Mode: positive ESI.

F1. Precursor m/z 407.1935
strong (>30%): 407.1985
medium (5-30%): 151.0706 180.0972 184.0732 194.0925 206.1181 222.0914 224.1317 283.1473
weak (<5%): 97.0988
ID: Not annotated. tR 250 s.

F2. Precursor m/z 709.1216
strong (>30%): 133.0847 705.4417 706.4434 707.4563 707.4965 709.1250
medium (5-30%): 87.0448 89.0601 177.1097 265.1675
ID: By mass alone: 89.0601 C4H9O2+, 87.0448 C4H7O2+. Often a marker: 89.0601 (polyethylene glycol unit); isomers are possible. tR 405 s.

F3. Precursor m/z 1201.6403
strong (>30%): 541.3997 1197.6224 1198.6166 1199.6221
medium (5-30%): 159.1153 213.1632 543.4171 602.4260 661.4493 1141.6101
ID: Not annotated. tR 427 s.

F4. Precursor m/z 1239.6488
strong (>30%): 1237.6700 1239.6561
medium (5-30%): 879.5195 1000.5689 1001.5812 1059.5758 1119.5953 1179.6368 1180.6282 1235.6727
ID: No confident match or formula. tR 444 s.

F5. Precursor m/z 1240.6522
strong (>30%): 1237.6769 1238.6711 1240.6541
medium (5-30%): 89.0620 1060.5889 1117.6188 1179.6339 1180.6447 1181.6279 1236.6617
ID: Losses from the precursor: C6H12O6 to 1060.5889. tR 447 s.

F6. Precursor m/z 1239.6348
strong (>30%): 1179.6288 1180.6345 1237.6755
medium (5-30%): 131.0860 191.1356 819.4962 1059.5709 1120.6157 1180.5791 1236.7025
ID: Tentative composition C59H99O27+. tR 453 s.

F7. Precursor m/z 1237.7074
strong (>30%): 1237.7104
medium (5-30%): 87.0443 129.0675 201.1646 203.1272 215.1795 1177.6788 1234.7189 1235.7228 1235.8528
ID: Losses from the precursor: C2H4O2 to 1177.6788. By mass alone: 87.0443 C4H7O2+. tR 494 s.

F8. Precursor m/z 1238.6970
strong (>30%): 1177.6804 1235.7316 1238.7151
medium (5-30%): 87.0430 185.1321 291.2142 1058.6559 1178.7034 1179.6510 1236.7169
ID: By mass alone: 87.0430 C4H7O2+. tR 495 s.

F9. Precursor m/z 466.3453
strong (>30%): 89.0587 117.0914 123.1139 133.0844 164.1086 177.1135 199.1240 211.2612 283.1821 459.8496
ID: By mass alone: 117.0914 C6H13O2+, 89.0587 C4H9O2+. Often a marker: 89.0587 (polyethylene glycol unit); isomers are possible. tR 499 s.

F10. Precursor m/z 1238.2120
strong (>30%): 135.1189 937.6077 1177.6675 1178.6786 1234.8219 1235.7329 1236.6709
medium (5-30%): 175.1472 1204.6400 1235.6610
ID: Not annotated. tR 507 s.

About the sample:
Organism: Homo sapiens
MS platform: maXis
Study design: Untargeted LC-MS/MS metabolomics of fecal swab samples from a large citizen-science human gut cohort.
Material: feces
Extract: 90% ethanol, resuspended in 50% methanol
Dataset: AmericanGut3K dataset
MassIVE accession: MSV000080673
